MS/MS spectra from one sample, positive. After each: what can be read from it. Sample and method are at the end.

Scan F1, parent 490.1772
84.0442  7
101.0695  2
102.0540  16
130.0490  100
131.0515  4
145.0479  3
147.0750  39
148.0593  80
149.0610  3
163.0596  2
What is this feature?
Probably not a sample metabolite as such: magnesium adduct ion, MgC17H30N4O11+. Retention time: 0.3 min.

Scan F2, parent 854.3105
120.0820  3
126.0526  8
127.0386  2
138.0508  6
166.0846  4
168.0636  8
170.0665  2
186.0761  6 C8H12NO4+
187.0703  2
204.0855  76
205.0908  7
279.0419  2
281.0741  3
293.1060  2
343.1172  2
365.1064  14 C14H21O11+
366.1417  26 C29H18+•
366.2631  2
367.1471  3
438.6587  2
443.1344  3
511.1652  100 C20H31O15+
512.1708  30
513.1711  4
514.1122  2
514.1758  2
515.2018  3
547.2245  2
Annotation?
Ion formula C32H56NO25+; adduct and structure open. A better scan would help confirm this. Retention time: 0.6 min.

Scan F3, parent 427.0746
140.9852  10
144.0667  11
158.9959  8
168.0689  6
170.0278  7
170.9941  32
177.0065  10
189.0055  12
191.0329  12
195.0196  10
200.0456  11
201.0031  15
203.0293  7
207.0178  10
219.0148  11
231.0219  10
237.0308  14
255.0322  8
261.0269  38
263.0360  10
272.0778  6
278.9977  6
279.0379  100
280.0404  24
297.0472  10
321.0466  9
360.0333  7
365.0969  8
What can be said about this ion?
Candidate ion formulas, none certain: C16H19N4O6S2+ (score 0.11, explains 96%). Retention time: 0.6 min.

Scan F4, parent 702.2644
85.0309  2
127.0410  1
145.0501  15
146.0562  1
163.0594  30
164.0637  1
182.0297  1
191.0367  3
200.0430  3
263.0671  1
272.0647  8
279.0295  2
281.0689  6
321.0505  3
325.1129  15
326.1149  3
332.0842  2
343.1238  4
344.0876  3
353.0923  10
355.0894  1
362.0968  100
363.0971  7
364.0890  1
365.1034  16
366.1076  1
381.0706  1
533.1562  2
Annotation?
Unknown. Retention time: 0.7 min.

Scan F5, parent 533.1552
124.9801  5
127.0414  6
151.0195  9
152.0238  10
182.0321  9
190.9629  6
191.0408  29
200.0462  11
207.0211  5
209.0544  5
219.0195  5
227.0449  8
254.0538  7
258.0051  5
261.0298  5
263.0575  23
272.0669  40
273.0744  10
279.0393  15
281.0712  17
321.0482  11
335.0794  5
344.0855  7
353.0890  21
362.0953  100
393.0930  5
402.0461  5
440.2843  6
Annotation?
Candidate ion formulas, none certain: C20H29N4O11S+ (score 0.11, explains 97%). Retention time: 0.9 min.

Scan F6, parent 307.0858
86.0940  5
93.0620  6
95.0603  7 C5H7N2+
107.0633  7
120.0437  24 C7H6NO+
121.0457  6
123.0795  58
124.0237  6
124.0853  100
124.1284  6
125.0681  15
136.0415  12
137.0442  9
140.0106  6
161.0963  7 C11H13O+
162.0352  7
178.1363  7
184.0024  24
184.9828  6
186.0320  30 C11H6O3+•
187.0342  8
204.0428  53
210.0750  6
212.1107  7
213.1121  24
241.1081  46 C13H13N4O+
305.1584  9
307.0885  24 precursor
Identity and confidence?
Ion formula C13H15N4O3S+; adduct and structure open. Retention time: 2.6 min.

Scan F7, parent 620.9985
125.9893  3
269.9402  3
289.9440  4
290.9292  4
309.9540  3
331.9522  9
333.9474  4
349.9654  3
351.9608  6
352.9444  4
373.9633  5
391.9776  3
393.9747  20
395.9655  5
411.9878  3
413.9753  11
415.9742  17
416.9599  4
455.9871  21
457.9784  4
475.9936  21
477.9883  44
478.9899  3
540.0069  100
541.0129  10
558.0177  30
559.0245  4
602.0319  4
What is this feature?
Likely inorganic or metal-containing ion. Retention time: 3.1 min.

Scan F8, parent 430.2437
84.0763  6
102.0899  18
115.0329  5
123.1177  15 C9H15+
144.0652  5 C6H10NO3+
159.0647  55 C7H11O4+
163.0282  5
176.0919  8 C7H14NO4+
186.9978  6
198.9395  5
210.0757  4 C10H12NO4+
215.0597  4
216.1227  100 C10H18NO4+
217.1268  27
227.0396  5
238.1558  5
242.1357  15
247.0925  5
257.7652  4
273.9270  5
285.9367  7
300.9187  6
326.1583  5 C16H24NO6+
328.1363  5
340.2262  5
342.9848  5
383.1053  5
430.2472  17 precursor
Which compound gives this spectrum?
Tentative composition C21H36NO8+. A better scan would help confirm this. Retention time: 3.4 min.

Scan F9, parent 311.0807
92.0485  10 C6H6N+
108.0439  36 C6H6NO+
109.0443  1
110.0348  1
110.0594  1
126.0658  1
127.0489  5
141.0533  5
142.0599  1
154.0598  15
155.0674  6
156.0107  24 C6H6NO2S+
156.0761  100 C6H10N3O2+
157.0129  3
157.0475  2
157.0789  6
158.0052  1
158.0798  1
173.0575  14 C9H7N3O+•
174.0569  1
218.0220  9 C6H8N3O4S+
219.0248  1
230.0783  8
231.0818  2
236.0320  2
245.1033  15 C12H13N4O2+
246.1050  2
311.0818  17 precursor
What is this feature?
[M+H]+ of C12H14N4O4S, probably Sulfadimethoxine, COc1cc(NS(=O)(=O)c2ccc(N)cc2)nc(OC)n1. Class: Benzene and substituted derivatives. Retention time: 3.9 min.
Chance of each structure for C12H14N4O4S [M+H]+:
Sulfadimethoxine, COc1cc(NS(=O)(=O)c2ccc(N)cc2)nc(OC)n1 (0.78)
sulphamoprine, COc1cc(OC)nc(NS(=O)(=O)c2ccc(N)cc2)n1 (0.09)
Sulfadoxine, COc1ncnc(NS(=O)(=O)c2ccc(N)cc2)c1OC (0.05)
not listed (0.08)

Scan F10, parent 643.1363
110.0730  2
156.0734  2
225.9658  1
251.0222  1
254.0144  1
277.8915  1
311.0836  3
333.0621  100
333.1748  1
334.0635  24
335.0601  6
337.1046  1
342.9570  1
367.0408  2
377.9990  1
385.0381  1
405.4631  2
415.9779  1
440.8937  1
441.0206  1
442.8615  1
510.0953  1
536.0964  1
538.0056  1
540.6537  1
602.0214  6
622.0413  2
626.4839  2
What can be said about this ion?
Tentative composition C24H28N8NaO8S2+. Retention time: 3.9 min.

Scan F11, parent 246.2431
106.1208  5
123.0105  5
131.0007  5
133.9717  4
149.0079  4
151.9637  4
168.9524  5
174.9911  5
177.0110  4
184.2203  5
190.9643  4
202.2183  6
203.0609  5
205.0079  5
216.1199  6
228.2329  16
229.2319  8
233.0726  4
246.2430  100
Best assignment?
Tentative composition C14H32NO2+. Retention time: 4.6 min.

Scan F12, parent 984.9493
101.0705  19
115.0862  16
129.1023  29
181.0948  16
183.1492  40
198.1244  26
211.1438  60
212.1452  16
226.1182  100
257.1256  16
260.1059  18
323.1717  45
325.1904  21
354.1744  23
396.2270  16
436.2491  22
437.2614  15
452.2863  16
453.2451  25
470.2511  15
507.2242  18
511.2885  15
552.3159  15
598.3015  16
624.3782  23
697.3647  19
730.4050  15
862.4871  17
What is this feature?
Low-mass fragments fit 129.1023 C6H13N2O+, 115.0862 C5H11N2O+, 101.0705 C4H9N2O+. Retention time: 5.0 min.

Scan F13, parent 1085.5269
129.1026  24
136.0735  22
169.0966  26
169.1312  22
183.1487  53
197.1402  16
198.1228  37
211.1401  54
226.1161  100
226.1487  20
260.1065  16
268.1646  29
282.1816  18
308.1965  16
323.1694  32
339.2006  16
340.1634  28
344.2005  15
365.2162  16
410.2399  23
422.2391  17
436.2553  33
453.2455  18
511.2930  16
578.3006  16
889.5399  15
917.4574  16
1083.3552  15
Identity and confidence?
Low-mass fragments fit 129.1026 C6H13N2O+. Retention time: 5.0 min.

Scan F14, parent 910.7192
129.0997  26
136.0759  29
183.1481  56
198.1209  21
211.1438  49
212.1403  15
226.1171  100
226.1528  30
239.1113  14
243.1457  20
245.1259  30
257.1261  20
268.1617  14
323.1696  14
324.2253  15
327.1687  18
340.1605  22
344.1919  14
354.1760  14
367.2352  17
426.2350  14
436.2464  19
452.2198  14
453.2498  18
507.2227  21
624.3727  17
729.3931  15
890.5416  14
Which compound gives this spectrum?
Low-mass fragments fit 136.0759 C8H10NO+. Often a marker: 136.0759 (tyrosine immonium); isomers are possible. Retention time: 5.0 min.

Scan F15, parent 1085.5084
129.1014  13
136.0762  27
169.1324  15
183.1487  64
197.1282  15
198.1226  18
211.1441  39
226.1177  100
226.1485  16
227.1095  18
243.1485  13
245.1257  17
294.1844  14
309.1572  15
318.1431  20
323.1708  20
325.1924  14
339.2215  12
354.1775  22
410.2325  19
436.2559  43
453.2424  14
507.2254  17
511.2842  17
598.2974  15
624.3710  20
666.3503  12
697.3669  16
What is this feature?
Low-mass fragments fit 136.0762 C8H10NO+. Often a marker: 136.0762 (tyrosine immonium); isomers are possible. Retention time: 5.0 min.

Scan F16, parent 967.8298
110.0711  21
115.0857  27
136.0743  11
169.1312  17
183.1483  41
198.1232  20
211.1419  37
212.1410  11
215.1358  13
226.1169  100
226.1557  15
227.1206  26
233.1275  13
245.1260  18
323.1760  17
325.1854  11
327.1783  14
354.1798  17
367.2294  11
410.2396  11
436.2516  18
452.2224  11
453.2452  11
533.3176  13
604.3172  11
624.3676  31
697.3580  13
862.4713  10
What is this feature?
Low-mass fragments fit 115.0857 C5H11N2O+, 110.0711 C5H8N3+. Often a marker: 110.0711 (histidine immonium); isomers are possible. Retention time: 5.1 min.

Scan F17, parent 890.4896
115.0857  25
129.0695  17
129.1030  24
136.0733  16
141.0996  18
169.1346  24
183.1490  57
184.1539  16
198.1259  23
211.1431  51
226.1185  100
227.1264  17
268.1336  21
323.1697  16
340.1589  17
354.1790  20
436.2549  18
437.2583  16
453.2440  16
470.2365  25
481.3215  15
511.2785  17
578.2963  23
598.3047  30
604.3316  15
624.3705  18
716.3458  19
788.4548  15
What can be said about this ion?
Low-mass fragments fit 129.1030 C6H13N2O+, 129.0695 C10H9+, 115.0857 C5H11N2O+. Retention time: 5.1 min.

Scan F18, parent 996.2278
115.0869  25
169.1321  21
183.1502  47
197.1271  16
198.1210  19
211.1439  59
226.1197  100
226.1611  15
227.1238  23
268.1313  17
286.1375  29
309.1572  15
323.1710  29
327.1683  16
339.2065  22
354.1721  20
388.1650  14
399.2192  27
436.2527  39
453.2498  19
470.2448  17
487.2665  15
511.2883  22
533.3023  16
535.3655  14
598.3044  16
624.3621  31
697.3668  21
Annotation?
Low-mass fragments fit 115.0869 C5H11N2O+. Retention time: 5.3 min.

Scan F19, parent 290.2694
88.0726  16
89.0782  11
95.0843  6
109.1015  5 C8H13+
116.9668  6
118.0807  6
134.0110  5
137.0062  5
159.0377  8
182.0723  5
182.9994  5
200.0301  5
203.0610  5
223.9720  6
229.0793  6
231.0940  7
233.0680  6
242.2481  100 C15H32NO+
243.2519  17
272.2601  12
288.1526  6
290.2696  25 precursor
What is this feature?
Tentative composition C16H36NO3+. A better scan would help confirm this. Retention time: 5.4 min.

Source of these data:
Organism: Homo sapiens
MS platform: maXis
Clinical group: healthy
Method: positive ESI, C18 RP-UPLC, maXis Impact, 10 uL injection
Extract: methanol-water (4:1)
Material: breast milk
Keywords: breast milk, GNPS, SEED CMI
